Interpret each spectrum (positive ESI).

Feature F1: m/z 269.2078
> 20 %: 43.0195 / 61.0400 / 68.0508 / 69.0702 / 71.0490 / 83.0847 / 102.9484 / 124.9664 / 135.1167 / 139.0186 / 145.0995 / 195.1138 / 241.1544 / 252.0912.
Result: Small ions: 69.0702 C5H9+.

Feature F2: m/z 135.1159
≤ 20 %: 43.0186 / 51.0233 [C4H3+ (C6H12 lost)] / 51.9401 / 55.0176 / 61.9285 / 80.0506 / 91.0368 / 91.0536 [C7H7+ (C3H8 lost)] / 93.0708 [C7H9+ (C3H6 lost)] / 105.0340 / 107.0837. > 20 %: 77.0390 [C6H5+ (C4H10 lost)] / 79.0541 [C6H7+ (C4H8 lost)] / 107.0496.
Result: Best ion formula, uncertain: C10H15+.

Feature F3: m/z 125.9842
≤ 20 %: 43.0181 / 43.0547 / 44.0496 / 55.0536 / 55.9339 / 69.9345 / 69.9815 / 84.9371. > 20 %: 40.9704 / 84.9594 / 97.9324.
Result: Likely inorganic or metal-containing ion.

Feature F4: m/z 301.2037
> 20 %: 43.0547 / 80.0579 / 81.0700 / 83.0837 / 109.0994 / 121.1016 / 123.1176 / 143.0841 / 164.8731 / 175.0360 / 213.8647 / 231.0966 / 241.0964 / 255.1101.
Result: Small ions: 123.1176 C9H15+, 121.1016 C9H13+, 81.0700 C6H9+, 43.0547 C3H7+.

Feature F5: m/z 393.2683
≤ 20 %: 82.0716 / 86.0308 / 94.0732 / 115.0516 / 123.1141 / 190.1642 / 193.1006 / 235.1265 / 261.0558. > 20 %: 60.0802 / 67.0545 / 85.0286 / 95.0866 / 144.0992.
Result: Small ions: 95.0866 C7H11+, 85.0286 C4H5O2+, 67.0545 C5H7+, 60.0802 C3H10N+.

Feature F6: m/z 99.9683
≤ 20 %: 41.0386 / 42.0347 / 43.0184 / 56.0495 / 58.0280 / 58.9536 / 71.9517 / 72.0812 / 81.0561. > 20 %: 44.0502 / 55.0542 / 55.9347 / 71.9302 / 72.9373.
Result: No annotation.

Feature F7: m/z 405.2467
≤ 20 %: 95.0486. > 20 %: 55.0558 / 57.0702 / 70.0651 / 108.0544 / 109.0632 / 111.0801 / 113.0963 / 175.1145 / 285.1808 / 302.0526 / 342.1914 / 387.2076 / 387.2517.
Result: Small ions: 70.0651 C4H8N+, 57.0702 C4H9+.

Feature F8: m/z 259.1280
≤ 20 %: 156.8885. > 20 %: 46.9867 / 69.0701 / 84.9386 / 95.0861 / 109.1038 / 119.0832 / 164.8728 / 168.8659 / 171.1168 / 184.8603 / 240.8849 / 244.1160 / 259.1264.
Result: Small ions: 171.1168 C13H15+, 95.0861 C7H11+, 69.0701 C5H9+.

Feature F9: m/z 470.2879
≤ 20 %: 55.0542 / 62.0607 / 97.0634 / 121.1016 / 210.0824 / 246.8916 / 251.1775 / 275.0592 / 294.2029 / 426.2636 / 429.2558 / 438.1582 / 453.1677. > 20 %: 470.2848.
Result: Best ion formula, uncertain: C26H41NNaO5+. Another ion of the same compound would help confirm this.

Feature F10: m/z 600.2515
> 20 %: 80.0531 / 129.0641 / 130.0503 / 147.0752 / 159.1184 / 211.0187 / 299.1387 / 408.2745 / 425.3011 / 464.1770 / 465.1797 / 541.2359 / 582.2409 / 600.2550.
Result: Losses from the precursor: H2O to 582.2409. Small ions: 147.0752 C5H11N2O3+, 130.0503 C5H8NO3+.

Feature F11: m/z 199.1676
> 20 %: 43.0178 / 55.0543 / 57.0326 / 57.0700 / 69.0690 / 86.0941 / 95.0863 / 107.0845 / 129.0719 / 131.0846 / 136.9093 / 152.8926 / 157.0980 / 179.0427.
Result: Small ions: 69.0690 C5H9+, 57.0700 C4H9+, 57.0326 C3H5O+, 55.0543 C4H7+, 43.0178 C2H3O+.

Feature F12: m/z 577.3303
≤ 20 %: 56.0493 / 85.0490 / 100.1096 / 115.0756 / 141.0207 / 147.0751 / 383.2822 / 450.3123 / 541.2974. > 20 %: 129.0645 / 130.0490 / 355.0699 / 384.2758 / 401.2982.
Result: Losses from the precursor: C6H8O6 to 401.2982. Small ions: 147.0751 C5H11N2O3+, 56.0493 C3H6N+.

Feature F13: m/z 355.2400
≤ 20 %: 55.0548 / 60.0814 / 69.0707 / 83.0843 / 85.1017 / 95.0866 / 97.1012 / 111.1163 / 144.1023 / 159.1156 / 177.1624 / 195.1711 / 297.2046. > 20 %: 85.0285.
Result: Formula candidates: C22H31N2O2+, score 0.15. Small ions: 144.1023 C7H14NO2+, 111.1163 C8H15+, 97.1012 C7H13+, 85.0285 C4H5O2+, 60.0814 C3H10N+, 55.0548 C4H7+.

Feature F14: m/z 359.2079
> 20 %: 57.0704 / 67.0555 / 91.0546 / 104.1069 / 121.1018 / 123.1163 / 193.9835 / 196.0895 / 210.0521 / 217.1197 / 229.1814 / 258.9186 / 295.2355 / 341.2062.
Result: Small ions: 123.1163 C9H15+, 121.1018 C9H13+, 104.1069 C5H14NO+, 91.0546 C7H7+, 57.0704 C4H9+.

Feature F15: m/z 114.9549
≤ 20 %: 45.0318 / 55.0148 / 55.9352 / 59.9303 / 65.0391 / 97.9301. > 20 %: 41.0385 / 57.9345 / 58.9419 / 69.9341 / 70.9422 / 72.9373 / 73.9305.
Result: Likely inorganic or metal-containing ion.

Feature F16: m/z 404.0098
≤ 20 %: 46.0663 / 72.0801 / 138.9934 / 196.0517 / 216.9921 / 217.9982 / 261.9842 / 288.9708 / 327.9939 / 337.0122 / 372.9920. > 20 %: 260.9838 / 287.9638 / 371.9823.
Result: Losses from the precursor: CH4O to 371.9823. Small ions: 72.0801 C4H10N+, 46.0663 C2H8N+.

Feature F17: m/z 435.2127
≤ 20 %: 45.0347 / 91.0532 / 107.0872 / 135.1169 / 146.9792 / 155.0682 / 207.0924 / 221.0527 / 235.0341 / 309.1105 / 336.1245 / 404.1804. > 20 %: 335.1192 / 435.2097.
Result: Small ions: 135.1169 C10H15+.

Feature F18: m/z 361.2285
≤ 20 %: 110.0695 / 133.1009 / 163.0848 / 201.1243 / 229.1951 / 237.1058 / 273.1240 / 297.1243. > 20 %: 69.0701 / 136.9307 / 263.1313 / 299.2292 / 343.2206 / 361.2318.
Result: Small ions: 133.1009 C10H13+, 69.0701 C5H9+.

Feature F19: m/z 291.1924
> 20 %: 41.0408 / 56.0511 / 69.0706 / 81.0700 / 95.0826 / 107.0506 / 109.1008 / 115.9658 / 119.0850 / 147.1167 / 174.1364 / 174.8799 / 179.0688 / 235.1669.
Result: Formula candidates: C13H27N2O5+, score 0.27. Small ions: 109.1008 C8H13+, 81.0700 C6H9+, 69.0706 C5H9+.

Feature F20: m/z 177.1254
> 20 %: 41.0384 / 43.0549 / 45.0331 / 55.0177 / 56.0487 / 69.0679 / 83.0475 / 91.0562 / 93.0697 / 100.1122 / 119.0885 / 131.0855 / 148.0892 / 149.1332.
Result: Small ions: 131.0855 C10H11+, 100.1122 C6H14N+, 93.0697 C7H9+, 55.0177 C3H3O+, 45.0331 C2H5O+, 43.0549 C3H7+, 41.0384 C3H5+.

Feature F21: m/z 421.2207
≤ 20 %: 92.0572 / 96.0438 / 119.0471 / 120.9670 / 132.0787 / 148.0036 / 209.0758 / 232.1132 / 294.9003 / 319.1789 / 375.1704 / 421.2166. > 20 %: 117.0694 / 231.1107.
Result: Small ions: 117.0694 C9H9+.

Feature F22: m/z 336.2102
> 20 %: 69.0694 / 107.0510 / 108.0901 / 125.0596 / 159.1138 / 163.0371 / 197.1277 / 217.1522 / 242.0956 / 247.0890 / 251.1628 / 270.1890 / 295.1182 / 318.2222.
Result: Small ions: 69.0694 C5H9+.

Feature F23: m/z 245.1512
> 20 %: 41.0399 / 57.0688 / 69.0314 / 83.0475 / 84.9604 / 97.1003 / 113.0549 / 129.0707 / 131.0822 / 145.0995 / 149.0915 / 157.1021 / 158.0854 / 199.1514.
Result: Small ions: 97.1003 C7H13+, 57.0688 C4H9+.

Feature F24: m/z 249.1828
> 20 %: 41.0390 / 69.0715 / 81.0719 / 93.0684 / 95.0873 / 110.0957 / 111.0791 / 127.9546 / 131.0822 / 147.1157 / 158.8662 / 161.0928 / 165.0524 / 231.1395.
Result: Small ions: 41.0390 C3H5+.

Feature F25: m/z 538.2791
> 20 %: 86.0952 [C5H12N+] / 324.0920 / 344.2536 [C20H35NNaO2+] / 361.2317 [C20H34NaO4+] / 362.2350 [C18H36NO4S+] / 363.2438 / 379.1396 [C17H26NNaO5S+•] / 395.2554 / 413.2585 / 484.2416 / 502.2635 / 503.2646 / 520.2643 / 538.2780 [C26H45NNaO7S+ (precursor)].
Result: Best ion formula, uncertain: C26H45NNaO7S+. Likely class: Steroids and steroid derivatives.

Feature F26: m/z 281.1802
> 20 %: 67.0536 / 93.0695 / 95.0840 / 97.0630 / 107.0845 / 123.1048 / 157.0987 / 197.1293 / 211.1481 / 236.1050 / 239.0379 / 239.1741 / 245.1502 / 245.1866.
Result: Small ions: 67.0536 C5H7+.

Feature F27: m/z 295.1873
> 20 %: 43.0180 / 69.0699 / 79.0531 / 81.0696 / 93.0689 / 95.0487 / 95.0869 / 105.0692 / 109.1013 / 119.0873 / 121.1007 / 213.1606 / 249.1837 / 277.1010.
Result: Small ions: 109.1013 C8H13+, 81.0696 C6H9+, 69.0699 C5H9+, 43.0180 C2H3O+.

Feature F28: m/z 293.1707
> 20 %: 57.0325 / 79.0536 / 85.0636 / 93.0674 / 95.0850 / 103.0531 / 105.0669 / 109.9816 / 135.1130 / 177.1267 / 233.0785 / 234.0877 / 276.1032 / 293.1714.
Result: Best ion formula, uncertain: C15H26NaO4+. The call may need more than this one scan.

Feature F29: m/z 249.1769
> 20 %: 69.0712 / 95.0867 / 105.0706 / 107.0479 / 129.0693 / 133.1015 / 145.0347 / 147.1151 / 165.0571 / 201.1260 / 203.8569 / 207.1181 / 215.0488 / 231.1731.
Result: No annotation.

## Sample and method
Sample origin: Homo sapiens
Instrument: 6545 Q-TOF LC/MS
Study: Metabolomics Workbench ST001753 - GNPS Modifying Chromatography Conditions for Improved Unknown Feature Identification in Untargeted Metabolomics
Keywords: GNPS
Accession: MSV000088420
